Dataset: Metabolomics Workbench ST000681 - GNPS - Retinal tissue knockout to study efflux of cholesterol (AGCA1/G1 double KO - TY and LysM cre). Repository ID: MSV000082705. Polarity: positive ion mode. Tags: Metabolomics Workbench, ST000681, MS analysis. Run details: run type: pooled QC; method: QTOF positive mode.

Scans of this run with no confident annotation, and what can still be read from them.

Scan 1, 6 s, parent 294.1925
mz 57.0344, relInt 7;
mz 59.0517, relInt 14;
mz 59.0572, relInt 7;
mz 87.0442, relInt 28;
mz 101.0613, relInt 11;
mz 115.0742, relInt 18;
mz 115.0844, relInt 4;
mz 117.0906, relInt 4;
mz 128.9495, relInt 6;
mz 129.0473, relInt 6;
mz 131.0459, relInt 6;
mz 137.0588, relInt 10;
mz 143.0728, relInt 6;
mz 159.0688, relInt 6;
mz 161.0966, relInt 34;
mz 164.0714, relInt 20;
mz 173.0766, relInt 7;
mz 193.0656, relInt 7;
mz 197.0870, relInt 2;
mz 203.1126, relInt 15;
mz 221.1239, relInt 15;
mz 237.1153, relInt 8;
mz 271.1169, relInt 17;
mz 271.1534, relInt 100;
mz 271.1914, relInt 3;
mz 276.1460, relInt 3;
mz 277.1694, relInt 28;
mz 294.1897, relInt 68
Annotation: Small ions: 87.0442 C4H7O2+, 57.0344 C3H5O+. Formula: undetermined. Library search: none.

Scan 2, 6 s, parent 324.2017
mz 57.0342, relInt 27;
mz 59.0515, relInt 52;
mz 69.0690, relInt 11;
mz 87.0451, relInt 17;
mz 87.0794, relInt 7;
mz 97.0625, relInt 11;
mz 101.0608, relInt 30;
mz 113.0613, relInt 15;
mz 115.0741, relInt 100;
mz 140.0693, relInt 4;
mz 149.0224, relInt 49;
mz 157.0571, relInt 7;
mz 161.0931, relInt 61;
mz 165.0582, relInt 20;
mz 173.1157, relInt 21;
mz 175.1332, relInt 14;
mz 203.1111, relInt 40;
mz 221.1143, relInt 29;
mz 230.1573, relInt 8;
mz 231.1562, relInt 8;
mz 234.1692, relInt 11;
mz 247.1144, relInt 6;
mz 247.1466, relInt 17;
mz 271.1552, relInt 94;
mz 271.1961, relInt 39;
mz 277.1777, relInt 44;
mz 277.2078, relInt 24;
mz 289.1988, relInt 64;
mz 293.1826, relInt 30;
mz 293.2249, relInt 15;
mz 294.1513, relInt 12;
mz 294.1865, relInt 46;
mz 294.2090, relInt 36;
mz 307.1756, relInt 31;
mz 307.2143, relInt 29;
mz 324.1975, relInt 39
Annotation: Best ion formula, uncertain: C14H30NO7+. The call may need more than this one scan.

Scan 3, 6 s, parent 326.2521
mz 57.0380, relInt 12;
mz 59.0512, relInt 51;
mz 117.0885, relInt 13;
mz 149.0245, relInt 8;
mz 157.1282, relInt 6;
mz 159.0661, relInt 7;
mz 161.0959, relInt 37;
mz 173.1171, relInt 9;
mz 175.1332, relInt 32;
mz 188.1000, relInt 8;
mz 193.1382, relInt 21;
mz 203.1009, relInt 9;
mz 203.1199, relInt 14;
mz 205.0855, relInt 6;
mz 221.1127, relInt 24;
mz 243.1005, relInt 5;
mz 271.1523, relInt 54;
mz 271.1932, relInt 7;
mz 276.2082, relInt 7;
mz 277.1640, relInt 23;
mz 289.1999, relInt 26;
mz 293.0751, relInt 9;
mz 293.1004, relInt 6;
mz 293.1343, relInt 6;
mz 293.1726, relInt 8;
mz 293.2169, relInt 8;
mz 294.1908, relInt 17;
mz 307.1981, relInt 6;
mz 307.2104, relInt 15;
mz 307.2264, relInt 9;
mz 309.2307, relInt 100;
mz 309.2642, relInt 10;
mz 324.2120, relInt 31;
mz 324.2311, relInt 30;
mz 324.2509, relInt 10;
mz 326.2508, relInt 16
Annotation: Best ion formula, uncertain: C15H36NO6+. The call may need more than this one scan. Much of the strong signal is not assigned to this ion.

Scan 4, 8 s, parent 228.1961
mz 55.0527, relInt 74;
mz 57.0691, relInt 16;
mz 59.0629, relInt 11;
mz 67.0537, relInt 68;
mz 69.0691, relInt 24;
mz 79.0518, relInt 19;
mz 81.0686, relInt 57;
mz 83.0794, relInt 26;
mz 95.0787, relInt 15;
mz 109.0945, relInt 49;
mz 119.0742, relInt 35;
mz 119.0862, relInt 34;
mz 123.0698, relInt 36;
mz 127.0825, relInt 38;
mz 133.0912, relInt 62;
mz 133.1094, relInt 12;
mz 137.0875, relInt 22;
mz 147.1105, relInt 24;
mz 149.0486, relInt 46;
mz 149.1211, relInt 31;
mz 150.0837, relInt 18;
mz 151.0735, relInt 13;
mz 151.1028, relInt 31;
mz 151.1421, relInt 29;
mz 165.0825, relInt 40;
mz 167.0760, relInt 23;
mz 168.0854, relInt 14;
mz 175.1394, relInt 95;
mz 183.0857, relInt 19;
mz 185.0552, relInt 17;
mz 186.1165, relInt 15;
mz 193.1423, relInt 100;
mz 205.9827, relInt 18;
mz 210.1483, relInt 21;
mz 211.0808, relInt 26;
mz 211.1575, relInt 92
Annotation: Best ion formula, uncertain: C13H26NO2+.

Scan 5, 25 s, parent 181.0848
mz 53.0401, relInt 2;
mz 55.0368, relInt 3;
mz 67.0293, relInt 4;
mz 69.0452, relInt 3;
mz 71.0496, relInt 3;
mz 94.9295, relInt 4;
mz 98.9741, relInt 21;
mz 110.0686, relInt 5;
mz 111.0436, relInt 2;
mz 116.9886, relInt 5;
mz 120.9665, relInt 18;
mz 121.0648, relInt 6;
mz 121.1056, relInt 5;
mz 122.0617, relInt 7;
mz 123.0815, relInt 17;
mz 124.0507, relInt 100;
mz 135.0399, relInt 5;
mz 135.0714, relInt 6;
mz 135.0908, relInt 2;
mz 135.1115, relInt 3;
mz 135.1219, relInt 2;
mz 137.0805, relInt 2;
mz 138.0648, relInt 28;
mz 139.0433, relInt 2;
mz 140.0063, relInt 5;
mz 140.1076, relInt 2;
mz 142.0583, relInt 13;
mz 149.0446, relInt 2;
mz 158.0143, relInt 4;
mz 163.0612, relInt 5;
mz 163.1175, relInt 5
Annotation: Best ion formula, uncertain: C10H13O3+. The call may need more than this one scan. Confidence 0.76.
Peak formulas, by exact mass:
  124.0507 = C7H8O2+•
  121.0648 = C8H9O+

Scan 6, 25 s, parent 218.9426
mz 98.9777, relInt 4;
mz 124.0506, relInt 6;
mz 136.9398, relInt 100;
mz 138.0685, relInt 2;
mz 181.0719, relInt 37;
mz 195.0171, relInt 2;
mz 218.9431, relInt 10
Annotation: Reads as inorganic or metal-containing ion. Confidence 0.80.

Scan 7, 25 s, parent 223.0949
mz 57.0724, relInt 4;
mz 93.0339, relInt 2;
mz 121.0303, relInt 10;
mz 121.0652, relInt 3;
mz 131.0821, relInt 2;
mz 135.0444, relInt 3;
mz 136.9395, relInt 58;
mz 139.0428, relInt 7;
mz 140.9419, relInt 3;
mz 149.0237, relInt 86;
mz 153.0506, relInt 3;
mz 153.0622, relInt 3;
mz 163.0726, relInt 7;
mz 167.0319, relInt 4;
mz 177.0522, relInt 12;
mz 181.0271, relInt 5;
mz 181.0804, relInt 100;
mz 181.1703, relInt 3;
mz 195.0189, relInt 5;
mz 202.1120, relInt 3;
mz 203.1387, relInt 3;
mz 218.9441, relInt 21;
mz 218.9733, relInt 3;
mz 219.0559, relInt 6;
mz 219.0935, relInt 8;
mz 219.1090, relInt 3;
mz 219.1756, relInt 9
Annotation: Best ion formula, uncertain: C10H16NaO4+. The call may need more than this one scan. Much of the strong signal is not assigned to this ion.

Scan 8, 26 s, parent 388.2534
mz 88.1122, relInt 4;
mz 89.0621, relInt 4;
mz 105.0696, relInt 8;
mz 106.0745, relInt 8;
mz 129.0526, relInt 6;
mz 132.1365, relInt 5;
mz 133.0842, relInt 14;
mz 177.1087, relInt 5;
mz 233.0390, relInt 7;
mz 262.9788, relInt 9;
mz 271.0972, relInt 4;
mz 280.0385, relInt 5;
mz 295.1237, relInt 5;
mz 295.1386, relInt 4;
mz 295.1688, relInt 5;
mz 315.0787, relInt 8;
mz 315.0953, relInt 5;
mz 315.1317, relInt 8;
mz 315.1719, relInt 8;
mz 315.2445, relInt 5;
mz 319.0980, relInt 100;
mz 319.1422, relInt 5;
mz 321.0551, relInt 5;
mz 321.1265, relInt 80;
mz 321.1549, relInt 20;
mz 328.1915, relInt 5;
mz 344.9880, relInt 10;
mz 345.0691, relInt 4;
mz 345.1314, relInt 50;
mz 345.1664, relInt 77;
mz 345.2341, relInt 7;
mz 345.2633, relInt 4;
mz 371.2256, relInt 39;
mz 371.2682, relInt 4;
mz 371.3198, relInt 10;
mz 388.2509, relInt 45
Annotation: Best ion formula, uncertain: C16H38NO9+. The call may need more than this one scan. Much of the strong signal is not assigned to this ion.

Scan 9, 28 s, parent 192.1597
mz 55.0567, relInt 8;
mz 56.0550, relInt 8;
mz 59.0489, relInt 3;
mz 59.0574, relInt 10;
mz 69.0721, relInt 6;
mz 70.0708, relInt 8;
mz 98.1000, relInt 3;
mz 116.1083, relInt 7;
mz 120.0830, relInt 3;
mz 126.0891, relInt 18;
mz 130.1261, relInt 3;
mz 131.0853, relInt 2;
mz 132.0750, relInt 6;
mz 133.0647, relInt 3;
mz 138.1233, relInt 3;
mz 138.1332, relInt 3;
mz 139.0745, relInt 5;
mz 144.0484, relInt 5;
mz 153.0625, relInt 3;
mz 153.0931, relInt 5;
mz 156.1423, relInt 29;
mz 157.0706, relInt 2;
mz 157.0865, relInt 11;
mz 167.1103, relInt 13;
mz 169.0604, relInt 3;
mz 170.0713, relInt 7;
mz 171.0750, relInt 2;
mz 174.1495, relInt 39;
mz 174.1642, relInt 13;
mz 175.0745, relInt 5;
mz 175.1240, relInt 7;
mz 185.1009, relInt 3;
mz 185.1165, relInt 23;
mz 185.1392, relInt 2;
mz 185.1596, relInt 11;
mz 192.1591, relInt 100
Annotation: Tentatively Triisopropanolamine, CC(O)CN(CC(C)O)CC(C)O (C9H21NO3, [M+H]+).

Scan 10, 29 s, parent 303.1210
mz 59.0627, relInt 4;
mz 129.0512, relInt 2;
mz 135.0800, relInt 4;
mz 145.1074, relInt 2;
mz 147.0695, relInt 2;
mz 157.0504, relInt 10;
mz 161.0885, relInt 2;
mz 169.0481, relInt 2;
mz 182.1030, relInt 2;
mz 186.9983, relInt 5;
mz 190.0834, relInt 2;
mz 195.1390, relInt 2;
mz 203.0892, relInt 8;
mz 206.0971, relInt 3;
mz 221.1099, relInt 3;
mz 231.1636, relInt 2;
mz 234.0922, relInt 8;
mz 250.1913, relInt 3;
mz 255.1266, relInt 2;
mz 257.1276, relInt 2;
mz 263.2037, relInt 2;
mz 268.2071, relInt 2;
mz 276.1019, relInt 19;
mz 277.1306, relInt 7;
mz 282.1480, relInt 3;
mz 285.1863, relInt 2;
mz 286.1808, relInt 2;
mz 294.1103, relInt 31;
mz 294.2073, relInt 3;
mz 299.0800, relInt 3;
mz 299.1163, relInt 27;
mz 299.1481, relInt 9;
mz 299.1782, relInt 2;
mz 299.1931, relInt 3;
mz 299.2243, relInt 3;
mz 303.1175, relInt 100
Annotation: Best ion formula, uncertain: C15H20NaO5+.

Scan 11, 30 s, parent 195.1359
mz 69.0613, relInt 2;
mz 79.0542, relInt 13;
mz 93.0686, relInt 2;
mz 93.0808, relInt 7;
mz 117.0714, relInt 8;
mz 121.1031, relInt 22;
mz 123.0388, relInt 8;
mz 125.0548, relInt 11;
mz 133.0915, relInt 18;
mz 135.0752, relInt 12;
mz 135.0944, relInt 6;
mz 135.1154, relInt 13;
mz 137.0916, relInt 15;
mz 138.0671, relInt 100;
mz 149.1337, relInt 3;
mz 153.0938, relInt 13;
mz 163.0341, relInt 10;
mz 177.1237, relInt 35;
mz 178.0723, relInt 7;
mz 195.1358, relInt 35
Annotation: Neutral losses: H2O to 177.1237. Formula: undetermined. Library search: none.

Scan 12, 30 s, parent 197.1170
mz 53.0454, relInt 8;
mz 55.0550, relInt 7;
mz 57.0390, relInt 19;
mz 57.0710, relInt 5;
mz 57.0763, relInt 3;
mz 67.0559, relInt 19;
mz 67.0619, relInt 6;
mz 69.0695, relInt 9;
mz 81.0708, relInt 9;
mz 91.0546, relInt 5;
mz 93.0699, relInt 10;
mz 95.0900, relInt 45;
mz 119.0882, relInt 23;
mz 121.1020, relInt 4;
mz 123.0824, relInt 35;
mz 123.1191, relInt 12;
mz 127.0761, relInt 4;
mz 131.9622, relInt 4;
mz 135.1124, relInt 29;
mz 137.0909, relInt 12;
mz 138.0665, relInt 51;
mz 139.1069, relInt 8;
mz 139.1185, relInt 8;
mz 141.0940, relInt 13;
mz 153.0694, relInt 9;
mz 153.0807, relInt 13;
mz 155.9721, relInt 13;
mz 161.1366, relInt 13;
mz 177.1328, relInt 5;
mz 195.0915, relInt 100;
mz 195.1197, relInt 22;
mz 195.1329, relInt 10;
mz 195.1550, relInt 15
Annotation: Small ions: 93.0699 C7H9+, 91.0546 C7H7+, 81.0708 C6H9+, 69.0695 C5H9+, 55.0550 C4H7+. Formula: undetermined. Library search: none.

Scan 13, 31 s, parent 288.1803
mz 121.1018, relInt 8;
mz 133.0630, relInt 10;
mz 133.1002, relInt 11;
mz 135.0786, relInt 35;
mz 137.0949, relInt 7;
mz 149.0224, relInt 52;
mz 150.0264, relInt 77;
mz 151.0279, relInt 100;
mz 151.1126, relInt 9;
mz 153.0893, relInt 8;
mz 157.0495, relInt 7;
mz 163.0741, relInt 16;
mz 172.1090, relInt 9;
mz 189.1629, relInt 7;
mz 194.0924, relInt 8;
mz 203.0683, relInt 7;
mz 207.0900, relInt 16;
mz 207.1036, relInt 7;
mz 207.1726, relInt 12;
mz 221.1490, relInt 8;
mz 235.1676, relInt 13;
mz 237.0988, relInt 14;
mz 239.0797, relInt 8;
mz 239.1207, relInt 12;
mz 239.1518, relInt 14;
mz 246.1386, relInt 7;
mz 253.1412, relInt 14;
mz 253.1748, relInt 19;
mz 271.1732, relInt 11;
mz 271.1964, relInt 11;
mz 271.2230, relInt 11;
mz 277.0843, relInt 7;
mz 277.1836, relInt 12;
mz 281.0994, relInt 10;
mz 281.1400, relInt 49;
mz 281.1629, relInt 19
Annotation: Best ion formula, uncertain: C14H26NO5+. The call may need more than this one scan. Much of the strong signal is not assigned to this ion.

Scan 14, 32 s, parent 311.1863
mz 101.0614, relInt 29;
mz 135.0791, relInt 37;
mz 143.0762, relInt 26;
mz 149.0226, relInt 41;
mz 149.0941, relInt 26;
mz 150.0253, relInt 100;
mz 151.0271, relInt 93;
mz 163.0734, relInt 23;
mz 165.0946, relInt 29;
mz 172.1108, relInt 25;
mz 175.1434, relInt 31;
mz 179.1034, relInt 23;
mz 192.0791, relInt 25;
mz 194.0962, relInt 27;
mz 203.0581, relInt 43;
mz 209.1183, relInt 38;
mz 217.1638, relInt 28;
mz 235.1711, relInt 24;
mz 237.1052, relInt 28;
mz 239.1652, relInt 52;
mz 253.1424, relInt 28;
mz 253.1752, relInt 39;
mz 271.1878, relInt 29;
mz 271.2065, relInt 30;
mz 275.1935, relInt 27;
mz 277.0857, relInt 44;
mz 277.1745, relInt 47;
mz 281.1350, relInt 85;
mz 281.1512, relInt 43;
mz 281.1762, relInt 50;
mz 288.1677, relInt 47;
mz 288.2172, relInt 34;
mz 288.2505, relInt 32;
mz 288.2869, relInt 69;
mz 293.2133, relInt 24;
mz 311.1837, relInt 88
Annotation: Best ion formula, uncertain: C17H27O5+. The call may need more than this one scan. Much of the strong signal is not assigned to this ion.

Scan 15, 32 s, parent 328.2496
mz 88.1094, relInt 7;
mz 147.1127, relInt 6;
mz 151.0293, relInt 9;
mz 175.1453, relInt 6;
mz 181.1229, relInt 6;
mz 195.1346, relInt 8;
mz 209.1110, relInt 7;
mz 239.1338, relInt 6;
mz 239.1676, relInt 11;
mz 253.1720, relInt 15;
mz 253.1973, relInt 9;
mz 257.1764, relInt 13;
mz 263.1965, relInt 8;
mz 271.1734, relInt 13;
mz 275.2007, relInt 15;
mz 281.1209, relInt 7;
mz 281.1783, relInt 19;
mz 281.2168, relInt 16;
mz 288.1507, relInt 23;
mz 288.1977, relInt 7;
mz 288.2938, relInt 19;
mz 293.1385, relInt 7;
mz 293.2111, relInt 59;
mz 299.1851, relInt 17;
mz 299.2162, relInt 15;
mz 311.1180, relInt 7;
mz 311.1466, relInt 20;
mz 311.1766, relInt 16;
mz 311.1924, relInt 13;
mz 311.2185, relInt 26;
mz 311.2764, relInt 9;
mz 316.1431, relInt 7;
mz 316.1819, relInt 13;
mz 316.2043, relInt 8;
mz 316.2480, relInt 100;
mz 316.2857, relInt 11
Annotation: Best ion formula, uncertain: C18H34NO4+.

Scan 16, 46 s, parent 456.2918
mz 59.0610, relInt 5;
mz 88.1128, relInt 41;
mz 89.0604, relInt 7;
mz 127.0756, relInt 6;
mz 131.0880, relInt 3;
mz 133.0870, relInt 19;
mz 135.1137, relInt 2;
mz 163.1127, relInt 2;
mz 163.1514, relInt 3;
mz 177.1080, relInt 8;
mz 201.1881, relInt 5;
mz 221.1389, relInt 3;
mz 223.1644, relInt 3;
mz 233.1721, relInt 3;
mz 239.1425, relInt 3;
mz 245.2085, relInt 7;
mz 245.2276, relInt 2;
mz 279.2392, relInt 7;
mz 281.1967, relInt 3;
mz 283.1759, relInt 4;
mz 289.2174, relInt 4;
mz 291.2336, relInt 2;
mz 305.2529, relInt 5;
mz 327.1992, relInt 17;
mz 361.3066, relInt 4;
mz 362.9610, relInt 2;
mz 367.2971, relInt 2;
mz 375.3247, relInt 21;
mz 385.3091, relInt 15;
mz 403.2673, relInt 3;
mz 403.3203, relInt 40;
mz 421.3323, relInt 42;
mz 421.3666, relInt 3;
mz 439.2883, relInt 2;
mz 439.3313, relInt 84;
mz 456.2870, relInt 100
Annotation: Small ions: 127.0756 C7H11O2+, 89.0604 C4H9O2+, 88.1128 C5H14N+, 59.0610 C2H7N2+. Formula: undetermined. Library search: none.
